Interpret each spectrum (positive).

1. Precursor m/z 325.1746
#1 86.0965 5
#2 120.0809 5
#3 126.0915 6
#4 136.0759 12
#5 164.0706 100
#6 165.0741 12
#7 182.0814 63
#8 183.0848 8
Best ion formula, uncertain: C16H25N2O5+. This ion alone may not settle the call. Estimated probability 0.53. Elutes at 2.7 min.
Peak formulas, by exact mass: m/z 86.0965 C5H12N+; m/z 120.0809 C8H10N+; m/z 126.0915 C7H12NO+; m/z 136.0759 C8H10NO+; m/z 164.0706 C9H10NO2+; m/z 182.0814 C9H12NO3+

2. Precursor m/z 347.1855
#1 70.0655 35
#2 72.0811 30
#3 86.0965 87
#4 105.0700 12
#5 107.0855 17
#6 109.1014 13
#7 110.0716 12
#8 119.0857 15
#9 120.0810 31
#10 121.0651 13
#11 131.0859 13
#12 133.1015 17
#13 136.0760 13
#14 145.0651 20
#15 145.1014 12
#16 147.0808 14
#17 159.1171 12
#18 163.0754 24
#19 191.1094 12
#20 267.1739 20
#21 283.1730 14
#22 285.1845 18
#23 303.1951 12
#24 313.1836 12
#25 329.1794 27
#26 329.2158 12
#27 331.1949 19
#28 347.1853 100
Losses from the precursor: CO2 to 303.1951. Fragments with one fitting formula: 159.1171 C12H15+, 145.1014 C11H13+, 133.1015 C10H13+, 131.0859 C10H11+, 121.0651 C8H9O+, 120.0810 C8H10N+, 119.0857 C9H11+, 109.1014 C8H13+, 107.0855 C8H11+, 105.0700 C8H9+, 86.0965 C5H12N+, 72.0811 C4H10N+, 70.0655 C4H8N+. Commonly read as 120.0810 (phenylalanine immonium), 86.0965 (leucine or isoleucine immonium), 70.0655 (proline immonium), though other structures fit. Elutes at 2.6 min.

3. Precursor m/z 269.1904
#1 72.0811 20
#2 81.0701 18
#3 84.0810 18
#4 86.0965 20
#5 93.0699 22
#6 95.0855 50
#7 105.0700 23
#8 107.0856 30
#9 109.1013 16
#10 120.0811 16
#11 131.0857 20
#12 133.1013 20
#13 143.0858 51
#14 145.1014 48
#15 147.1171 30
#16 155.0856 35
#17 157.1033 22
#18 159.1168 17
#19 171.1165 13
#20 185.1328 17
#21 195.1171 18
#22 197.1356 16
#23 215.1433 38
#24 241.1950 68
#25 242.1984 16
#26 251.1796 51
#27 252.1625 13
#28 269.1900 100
Losses from the precursor: H2O to 251.1796, CO to 241.1950. Fragments with one fitting formula: 171.1165 C13H15+, 159.1168 C12H15+, 155.0856 C12H11+, 147.1171 C11H15+, 145.1014 C11H13+, 143.0858 C11H11+, 133.1013 C10H13+, 131.0857 C10H11+, 109.1013 C8H13+, 107.0856 C8H11+, 105.0700 C8H9+, 95.0855 C7H11+, 93.0699 C7H9+, 81.0701 C6H9+. Elutes at 2.7 min.

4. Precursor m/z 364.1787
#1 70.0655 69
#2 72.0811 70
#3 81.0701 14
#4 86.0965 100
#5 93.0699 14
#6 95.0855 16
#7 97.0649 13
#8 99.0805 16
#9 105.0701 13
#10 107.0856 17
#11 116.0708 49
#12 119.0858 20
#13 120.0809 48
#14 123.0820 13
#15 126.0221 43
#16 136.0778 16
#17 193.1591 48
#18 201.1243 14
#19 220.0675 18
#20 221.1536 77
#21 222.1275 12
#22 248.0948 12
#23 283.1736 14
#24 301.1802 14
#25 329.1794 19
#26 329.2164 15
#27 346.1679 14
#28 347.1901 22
Tentatively the lipid FA 14:2;O2 amide of taurine (C16H29NO6S, [M+H]+). A better scan would help confirm this. Estimated probability 0.59. Elutes at 2.7 min.
Peak formulas, by exact mass: m/z 70.0655 C4H8N+; m/z 72.0811 C4H10N+; m/z 81.0701 C6H9+; m/z 86.0965 C5H12N+; m/z 93.0699 C7H9+; m/z 95.0855 C7H11+; m/z 97.0649 C6H9O+; m/z 99.0805 C6H11O+; m/z 105.0701 C8H9+; m/z 107.0856 C8H11+; m/z 116.0708 C5H10NO2+; m/z 119.0858 C9H11+; m/z 120.0809 C8H10N+; m/z 126.0221 C2H8NO3S+; m/z 193.1591 C13H21O+; m/z 221.1536 C14H21O2+; m/z 248.0948 C10H18NO4S+; m/z 346.1679 C16H28NO5S+

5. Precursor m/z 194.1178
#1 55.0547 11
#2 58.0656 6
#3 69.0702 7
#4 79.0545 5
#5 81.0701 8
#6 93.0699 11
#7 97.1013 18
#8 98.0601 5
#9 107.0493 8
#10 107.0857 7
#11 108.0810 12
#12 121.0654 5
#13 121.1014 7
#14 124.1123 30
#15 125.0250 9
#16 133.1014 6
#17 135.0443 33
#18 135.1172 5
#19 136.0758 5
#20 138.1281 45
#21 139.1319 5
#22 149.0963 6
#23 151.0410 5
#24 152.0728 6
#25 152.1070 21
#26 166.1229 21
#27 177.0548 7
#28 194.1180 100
Ion formula C11H16NO2+; adduct and structure open. A better scan would help confirm this. Estimated probability 0.96. Elutes at 2.6 min.
Peak formulas, by exact mass: m/z 55.0547 C4H7+; m/z 58.0656 C3H8N+; m/z 69.0702 C5H9+; m/z 79.0545 C6H7+; m/z 81.0701 C6H9+; m/z 93.0699 C7H9+; m/z 97.1013 C7H13+; m/z 98.0601 C5H8NO+; m/z 107.0493 C7H7O+; m/z 107.0857 C8H11+; m/z 108.0810 C7H10N+; m/z 121.0654 C8H9O+; m/z 121.1014 C9H13+; m/z 124.1123 C8H14N+; m/z 133.1014 C10H13+; m/z 135.0443 C8H7O2+; m/z 135.1172 C10H15+; m/z 136.0758 C8H10NO+; m/z 138.1281 C9H16N+; m/z 149.0963 C10H13O+; m/z 152.1070 C9H14NO+; m/z 166.1229 C10H16NO+; m/z 194.1180 precursor

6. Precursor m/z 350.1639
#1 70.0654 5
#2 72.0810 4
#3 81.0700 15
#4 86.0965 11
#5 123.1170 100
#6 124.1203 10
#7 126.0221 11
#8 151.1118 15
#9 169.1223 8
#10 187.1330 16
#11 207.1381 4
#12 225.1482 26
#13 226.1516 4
Fragments with one fitting formula: 123.1170 C9H15+, 86.0965 C5H12N+, 81.0700 C6H9+. Elutes at 2.7 min.

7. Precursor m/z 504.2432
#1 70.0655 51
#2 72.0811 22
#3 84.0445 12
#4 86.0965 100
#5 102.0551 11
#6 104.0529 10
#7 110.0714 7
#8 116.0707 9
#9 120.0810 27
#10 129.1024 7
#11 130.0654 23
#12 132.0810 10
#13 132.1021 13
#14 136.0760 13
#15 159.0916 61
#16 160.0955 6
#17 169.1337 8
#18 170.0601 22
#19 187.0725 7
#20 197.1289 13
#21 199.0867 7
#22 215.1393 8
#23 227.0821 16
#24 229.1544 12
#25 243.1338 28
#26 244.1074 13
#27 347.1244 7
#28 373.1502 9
Fragments with one fitting formula: 159.0916 C10H11N2+, 136.0760 C8H10NO+, 132.0810 C9H10N+, 130.0654 C9H8N+, 120.0810 C8H10N+, 116.0707 C5H10NO2+, 102.0551 C4H8NO2+, 86.0965 C5H12N+, 84.0445 C4H6NO+, 72.0811 C4H10N+, 70.0655 C4H8N+. Commonly read as 159.0916 (tryptophan immonium), 130.0654 (indole methylene), 120.0810 (phenylalanine immonium), though other structures fit. Elutes at 2.6 min.

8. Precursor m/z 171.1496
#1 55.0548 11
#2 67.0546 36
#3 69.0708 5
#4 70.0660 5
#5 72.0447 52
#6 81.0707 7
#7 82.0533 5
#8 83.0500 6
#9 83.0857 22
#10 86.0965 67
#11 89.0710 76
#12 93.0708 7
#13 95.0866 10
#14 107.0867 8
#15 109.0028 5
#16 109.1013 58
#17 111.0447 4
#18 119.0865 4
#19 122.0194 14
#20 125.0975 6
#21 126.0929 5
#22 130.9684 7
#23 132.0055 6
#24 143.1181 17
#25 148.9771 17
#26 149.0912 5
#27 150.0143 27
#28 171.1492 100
Likely formula C9H18N2O ([M+H]+, ion C9H19N2O+). Estimated probability 0.80. Elutes at 2.6 min.
Peak formulas, by exact mass: m/z 55.0548 C4H7+; m/z 67.0546 C5H7+; m/z 69.0708 C5H9+; m/z 70.0660 C4H8N+; m/z 72.0447 C3H6NO+; m/z 81.0707 C6H9+; m/z 83.0500 C5H7O+; m/z 83.0857 C6H11+; m/z 86.0965 C5H12N+; m/z 89.0710 C3H9N2O+; m/z 93.0708 C7H9+; m/z 95.0866 C7H11+; m/z 109.1013 C8H13+; m/z 143.1181 C7H15N2O+; m/z 171.1492 precursor

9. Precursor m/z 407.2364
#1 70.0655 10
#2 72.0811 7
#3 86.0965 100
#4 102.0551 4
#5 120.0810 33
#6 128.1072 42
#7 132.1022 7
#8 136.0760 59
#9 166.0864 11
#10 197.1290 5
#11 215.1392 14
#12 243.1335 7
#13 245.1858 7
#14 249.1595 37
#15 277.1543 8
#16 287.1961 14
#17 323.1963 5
Fragments with one fitting formula: 136.0760 C8H10NO+, 120.0810 C8H10N+, 86.0965 C5H12N+, 72.0811 C4H10N+, 70.0655 C4H8N+. Commonly read as 136.0760 (tyrosine immonium), 120.0810 (phenylalanine immonium), 86.0965 (leucine or isoleucine immonium), though other structures fit. Elutes at 2.6 min.

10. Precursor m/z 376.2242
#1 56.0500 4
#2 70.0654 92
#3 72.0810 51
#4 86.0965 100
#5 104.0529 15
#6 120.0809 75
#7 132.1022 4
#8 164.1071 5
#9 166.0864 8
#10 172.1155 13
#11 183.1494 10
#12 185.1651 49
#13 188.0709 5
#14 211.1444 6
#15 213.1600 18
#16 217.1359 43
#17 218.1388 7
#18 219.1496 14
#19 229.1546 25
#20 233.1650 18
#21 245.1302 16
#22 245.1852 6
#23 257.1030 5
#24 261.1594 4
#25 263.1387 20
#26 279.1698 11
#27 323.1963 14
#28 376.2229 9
Likely formula C20H29N3O4 ([M+H]+, ion C20H30N3O4+). Estimated probability 0.72. Elutes at 2.7 min.
Peak formulas, by exact mass: m/z 56.0500 C3H6N+; m/z 70.0654 C4H8N+; m/z 72.0810 C4H10N+; m/z 86.0965 C5H12N+; m/z 120.0809 C8H10N+; m/z 132.1022 C6H14NO2+; m/z 164.1071 C10H14NO+; m/z 166.0864 C9H12NO2+; m/z 183.1494 C10H19N2O+; m/z 185.1651 C10H21N2O+; m/z 188.0709 C11H10NO2+; m/z 211.1444 C11H19N2O2+; m/z 213.1600 C11H21N2O2+; m/z 219.1496 C13H19N2O+; m/z 229.1546 C11H21N2O3+; m/z 233.1650 C14H21N2O+; m/z 245.1302 C14H17N2O2+; m/z 245.1852 C12H25N2O3+; m/z 261.1594 C15H21N2O2+; m/z 263.1387 C14H19N2O3+; m/z 279.1698 C15H23N2O3+; m/z 323.1963 C17H27N2O4+; m/z 376.2229 precursor

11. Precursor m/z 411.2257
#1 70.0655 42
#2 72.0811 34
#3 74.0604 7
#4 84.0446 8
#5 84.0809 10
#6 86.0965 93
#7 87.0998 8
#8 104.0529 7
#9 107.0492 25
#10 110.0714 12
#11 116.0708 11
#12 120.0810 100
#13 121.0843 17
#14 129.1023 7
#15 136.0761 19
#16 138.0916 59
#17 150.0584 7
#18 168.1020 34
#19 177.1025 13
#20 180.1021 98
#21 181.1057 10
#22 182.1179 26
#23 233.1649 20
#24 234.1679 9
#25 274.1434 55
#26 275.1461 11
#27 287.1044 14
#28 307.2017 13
Likely formula C24H30N2O4 ([M+H]+, ion C24H31N2O4+). A better scan would help confirm this. Estimated probability 0.81. Elutes at 2.7 min.
Peak formulas, by exact mass: m/z 70.0655 C4H8N+; m/z 72.0811 C4H10N+; m/z 74.0604 C3H8NO+; m/z 84.0446 C4H6NO+; m/z 84.0809 C5H10N+; m/z 86.0965 C5H12N+; m/z 107.0492 C7H7O+; m/z 116.0708 C5H10NO2+; m/z 120.0810 C8H10N+; m/z 129.1023 C6H13N2O+; m/z 136.0761 C8H10NO+; m/z 138.0916 C8H12NO+; m/z 168.1020 C9H14NO2+; m/z 177.1025 C10H13N2O+; m/z 180.1021 C10H14NO2+; m/z 182.1179 C10H16NO2+; m/z 233.1649 C14H21N2O+; m/z 274.1434 C16H20NO3+; m/z 287.1044 C15H15N2O4+; m/z 307.2017 C17H27N2O3+

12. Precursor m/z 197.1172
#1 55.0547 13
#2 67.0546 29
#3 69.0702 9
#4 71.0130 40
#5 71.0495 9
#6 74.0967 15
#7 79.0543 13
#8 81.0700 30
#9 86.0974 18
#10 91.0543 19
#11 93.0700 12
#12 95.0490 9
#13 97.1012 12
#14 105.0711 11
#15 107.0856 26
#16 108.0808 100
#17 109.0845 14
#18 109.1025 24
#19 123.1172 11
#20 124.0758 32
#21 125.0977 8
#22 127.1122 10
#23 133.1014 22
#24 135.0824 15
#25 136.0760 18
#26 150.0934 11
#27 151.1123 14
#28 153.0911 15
Losses from the precursor: CH2O2 to 151.1123, CH2O2 + H2O to 133.1014, C2H2O3 to 123.1172. Fragments with one fitting formula: 151.1123 C10H15O+, 133.1014 C10H13+, 127.1122 C8H15O+, 123.1172 C9H15+, 107.0856 C8H11+, 97.1012 C7H13+, 93.0700 C7H9+, 91.0543 C7H7+, 86.0974 C5H12N+, 81.0700 C6H9+, 79.0543 C6H7+, 74.0967 C4H12N+, 71.0495 C4H7O+, 71.0130 C3H3O2+, 69.0702 C5H9+, 67.0546 C5H7+, 55.0547 C4H7+. Commonly read as 91.0543 (benzyl or tropylium), 86.0974 (leucine or isoleucine immonium), though other structures fit. Elutes at 2.7 min.

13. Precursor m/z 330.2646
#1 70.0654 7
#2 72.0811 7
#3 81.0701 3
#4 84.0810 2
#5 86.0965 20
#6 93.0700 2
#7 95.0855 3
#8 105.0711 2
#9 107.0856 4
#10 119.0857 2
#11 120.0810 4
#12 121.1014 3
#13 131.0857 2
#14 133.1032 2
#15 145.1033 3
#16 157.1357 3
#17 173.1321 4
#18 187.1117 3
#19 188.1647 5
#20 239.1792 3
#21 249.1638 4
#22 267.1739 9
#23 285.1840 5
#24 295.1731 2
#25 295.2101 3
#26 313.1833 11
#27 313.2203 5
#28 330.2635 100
Best ion formula, uncertain: C18H36NO4+. The call may need more than this one scan. Estimated probability 0.53. Elutes at 2.7 min.
Peak formulas, by exact mass: m/z 81.0701 C6H9+; m/z 93.0700 C7H9+; m/z 95.0855 C7H11+; m/z 107.0856 C8H11+; m/z 119.0857 C9H11+; m/z 121.1014 C9H13+; m/z 131.0857 C10H11+; m/z 173.1321 C13H17+; m/z 188.1647 C10H22NO2+; m/z 330.2635 precursor

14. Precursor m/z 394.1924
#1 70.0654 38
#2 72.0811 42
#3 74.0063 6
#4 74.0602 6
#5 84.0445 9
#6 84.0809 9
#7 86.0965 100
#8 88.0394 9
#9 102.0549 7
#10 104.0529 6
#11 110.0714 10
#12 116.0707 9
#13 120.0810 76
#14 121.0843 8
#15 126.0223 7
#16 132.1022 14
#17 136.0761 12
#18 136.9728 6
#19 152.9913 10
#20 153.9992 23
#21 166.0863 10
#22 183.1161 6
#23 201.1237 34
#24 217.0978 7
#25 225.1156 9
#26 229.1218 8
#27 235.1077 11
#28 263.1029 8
Fragments with one fitting formula: 136.0761 C8H10NO+, 120.0810 C8H10N+, 116.0707 C5H10NO2+, 102.0549 C4H8NO2+, 88.0394 C3H6NO2+, 86.0965 C5H12N+, 84.0809 C5H10N+, 84.0445 C4H6NO+, 74.0602 C3H8NO+, 72.0811 C4H10N+, 70.0654 C4H8N+. Commonly read as 120.0810 (phenylalanine immonium), 86.0965 (leucine or isoleucine immonium), 70.0654 (proline immonium), though other structures fit. Elutes at 2.6 min.

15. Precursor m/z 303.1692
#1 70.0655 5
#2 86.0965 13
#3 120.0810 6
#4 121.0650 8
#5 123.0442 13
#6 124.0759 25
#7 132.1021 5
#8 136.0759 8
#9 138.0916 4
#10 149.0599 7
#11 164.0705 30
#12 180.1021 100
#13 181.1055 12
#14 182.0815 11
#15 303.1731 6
Best ion formula, uncertain: C17H23N2O3+. A better scan would help confirm this. Estimated probability 0.69. Elutes at 2.7 min.
Peak formulas, by exact mass: m/z 70.0655 C4H8N+; m/z 86.0965 C5H12N+; m/z 120.0810 C8H10N+; m/z 121.0650 C8H9O+; m/z 123.0442 C7H7O2+; m/z 124.0759 C7H10NO+; m/z 132.1021 C6H14NO2+; m/z 136.0759 C8H10NO+; m/z 138.0916 C8H12NO+; m/z 149.0599 C9H9O2+; m/z 164.0705 C9H10NO2+; m/z 180.1021 C10H14NO2+; m/z 182.0815 C9H12NO3+; m/z 303.1731 precursor

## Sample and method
Species: Mus musculus
MS platform: Q-Exactive
Preparation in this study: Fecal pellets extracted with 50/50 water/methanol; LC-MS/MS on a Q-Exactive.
Cage: 4
Dose: 8 weeks
Treatment: room air control
Medium: high-fat diet
Extract: 50/50 water/methanol
Genotype: LDLR knockout
Latitude and longitude as deposited: 32.84 N, 117.26 W
Time: collection 2
Material: feces
Setting: On counter
Title: Mouse Fecal Metabolites
Tags: Mouse, Fecal, Feces
